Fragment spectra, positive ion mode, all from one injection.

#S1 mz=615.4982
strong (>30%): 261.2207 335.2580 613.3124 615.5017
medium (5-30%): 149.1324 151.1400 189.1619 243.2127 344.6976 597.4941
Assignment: By mass alone: 149.1324 C11H17+. No confident formula. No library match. Eluted at 10.8 min.

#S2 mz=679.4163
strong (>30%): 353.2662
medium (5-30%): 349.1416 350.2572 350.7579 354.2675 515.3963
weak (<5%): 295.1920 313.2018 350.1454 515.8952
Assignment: Tentative formulas, best first: C36H59N2O10+ 0.09. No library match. Eluted at 9.2 min.

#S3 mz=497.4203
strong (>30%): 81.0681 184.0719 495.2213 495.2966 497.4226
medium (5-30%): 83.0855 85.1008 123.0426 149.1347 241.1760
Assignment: By mass alone: 85.1008 C6H13+, 83.0855 C6H11+. No confident formula. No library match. Eluted at 11.3 min.

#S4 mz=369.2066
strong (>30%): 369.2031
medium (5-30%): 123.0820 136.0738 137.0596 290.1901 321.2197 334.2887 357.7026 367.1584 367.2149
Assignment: No confident formula. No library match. Eluted at 9.1 min.

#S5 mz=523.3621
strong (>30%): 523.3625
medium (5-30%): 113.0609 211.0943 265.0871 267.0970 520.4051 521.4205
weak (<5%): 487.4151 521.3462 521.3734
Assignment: No confident formula. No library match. Eluted at 10.3 min.

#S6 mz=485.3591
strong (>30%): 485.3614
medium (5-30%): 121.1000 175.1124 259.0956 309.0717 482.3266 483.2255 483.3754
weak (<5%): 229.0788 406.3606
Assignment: No confident formula. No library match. Eluted at 9.9 min.

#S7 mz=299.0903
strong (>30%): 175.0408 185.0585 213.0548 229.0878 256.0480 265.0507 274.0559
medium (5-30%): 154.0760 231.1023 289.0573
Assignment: Ion formula probably C17H15O5+. This scan alone may not settle the call. Eluted at 15.0 min.

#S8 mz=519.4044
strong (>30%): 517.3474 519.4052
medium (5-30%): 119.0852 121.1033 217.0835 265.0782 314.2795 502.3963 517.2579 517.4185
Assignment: Ion formula probably C32H55O5+. This scan alone may not settle the call. Eluted at 11.2 min.

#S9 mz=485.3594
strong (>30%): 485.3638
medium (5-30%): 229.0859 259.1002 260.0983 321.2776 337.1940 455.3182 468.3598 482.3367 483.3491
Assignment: No confident formula. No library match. Eluted at 9.4 min.

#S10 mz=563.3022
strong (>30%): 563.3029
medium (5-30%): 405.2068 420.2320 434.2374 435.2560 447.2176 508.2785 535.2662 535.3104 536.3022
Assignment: No confident formula. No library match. Eluted at 11.6 min.

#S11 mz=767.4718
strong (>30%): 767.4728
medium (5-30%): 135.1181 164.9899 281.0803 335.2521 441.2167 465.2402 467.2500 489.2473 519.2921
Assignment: No confident formula. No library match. Eluted at 11.1 min.

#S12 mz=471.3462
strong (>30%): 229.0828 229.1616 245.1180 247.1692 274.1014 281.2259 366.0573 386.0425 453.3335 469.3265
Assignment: Composition C30H47O4+; not identified further. Much of the strong signal is not assigned to this ion. Eluted at 9.0 min.

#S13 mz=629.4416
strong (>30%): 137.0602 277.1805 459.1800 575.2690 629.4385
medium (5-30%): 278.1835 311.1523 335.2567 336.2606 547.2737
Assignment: Ion formula probably C38H61O7+. This scan alone may not settle the call. Much of the strong signal is not assigned to this ion. Eluted at 10.6 min.

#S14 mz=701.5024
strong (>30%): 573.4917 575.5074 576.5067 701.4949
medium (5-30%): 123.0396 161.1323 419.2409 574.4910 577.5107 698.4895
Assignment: Ion formula probably C39H72O8P+. What was isolated is the M+2 isotope of that ion. Eluted at 12.5 min.

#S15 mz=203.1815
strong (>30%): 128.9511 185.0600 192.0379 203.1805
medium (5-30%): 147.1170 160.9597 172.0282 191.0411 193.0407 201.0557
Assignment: By mass alone: 147.1170 C11H15+. No confident formula. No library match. Eluted at 15.0 min.

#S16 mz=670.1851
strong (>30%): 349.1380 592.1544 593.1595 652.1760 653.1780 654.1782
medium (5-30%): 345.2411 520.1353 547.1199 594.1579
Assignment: Neutral losses: H2O to 652.1760. No confident formula. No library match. Eluted at 9.4 min.

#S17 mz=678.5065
strong (>30%): 552.4970 [C34H66NO4+] 553.5046 675.5246
medium (5-30%): 349.1471 451.3509 503.2411 549.5155 593.2749 594.2764 676.5369
Assignment: Ion formula probably C36H73NO8P+. Likely class: Glycerophospholipids. Eluted at 11.8 min.

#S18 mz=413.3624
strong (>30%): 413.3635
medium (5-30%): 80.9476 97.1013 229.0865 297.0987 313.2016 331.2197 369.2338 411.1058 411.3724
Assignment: Ion formula probably C25H49O4+. This scan alone may not settle the call. Eluted at 9.2 min.

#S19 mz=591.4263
strong (>30%): 411.3635 [C29H47O+] 412.3624
medium (5-30%): 349.1469 411.3108 [C24H43O5+] 429.3715 [C29H49O2+] 591.4308 [C35H59O7+ (precursor)]
weak (<5%): 125.0583 267.0859 [C13H15O6+] 413.3702 414.3821
Assignment: Ion C35H59O7+, likely [M+H]+ of C35H58O7; structure open. Eluted at 9.3 min.

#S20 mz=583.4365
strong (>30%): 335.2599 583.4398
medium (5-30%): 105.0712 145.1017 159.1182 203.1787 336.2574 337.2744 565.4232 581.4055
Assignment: Neutral losses: H2O to 565.4232. By mass alone: 145.1017 C11H13+. No confident formula. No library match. Eluted at 11.1 min.

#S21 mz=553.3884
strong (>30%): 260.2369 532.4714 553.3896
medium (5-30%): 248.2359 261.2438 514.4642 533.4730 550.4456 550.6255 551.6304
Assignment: No confident formula. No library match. Eluted at 12.0 min.

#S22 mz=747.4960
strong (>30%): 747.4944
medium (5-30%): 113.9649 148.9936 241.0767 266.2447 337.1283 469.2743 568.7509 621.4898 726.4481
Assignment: Ion formula probably C41H73NaO8P+. This ion alone may not settle the call. Eluted at 10.2 min.

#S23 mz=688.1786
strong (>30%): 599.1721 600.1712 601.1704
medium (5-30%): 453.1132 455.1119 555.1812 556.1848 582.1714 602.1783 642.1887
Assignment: Neutral losses: C3H2O3 to 602.1783. No confident formula. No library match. Eluted at 9.6 min.

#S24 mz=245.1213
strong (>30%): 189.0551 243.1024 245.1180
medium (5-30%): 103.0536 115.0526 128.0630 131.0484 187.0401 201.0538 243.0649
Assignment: No confident formula. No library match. Eluted at 15.0 min.

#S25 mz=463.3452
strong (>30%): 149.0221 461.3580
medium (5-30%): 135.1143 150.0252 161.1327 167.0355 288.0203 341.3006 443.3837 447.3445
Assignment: By mass alone: 161.1327 C12H17+. No confident formula. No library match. Eluted at 10.5 min.

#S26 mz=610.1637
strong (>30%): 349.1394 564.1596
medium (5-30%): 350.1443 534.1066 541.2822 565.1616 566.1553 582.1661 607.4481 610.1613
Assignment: Neutral losses: CO to 582.1661, CH2O2 to 564.1596. No confident formula. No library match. Eluted at 10.0 min.

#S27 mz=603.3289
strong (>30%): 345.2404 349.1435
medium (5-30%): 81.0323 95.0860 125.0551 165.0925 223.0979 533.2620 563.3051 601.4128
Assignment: By mass alone: 95.0860 C7H11+. No confident formula. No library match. Eluted at 10.2 min.

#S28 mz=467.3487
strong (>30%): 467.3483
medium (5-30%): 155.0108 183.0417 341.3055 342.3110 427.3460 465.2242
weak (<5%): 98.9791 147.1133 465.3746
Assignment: Composition C29H48NaO3+; not identified further. This ion alone may not settle the call. Eluted at 10.4 min.

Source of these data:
Sample origin: Citrus sinensis
MS platform: maXis 4G
Preparation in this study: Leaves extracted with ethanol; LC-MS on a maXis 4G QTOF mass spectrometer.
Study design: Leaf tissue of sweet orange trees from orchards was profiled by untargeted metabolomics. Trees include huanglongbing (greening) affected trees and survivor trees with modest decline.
Run details: material: leaf; method: maXis 4G LC-MS; extract: ethanol
Dataset: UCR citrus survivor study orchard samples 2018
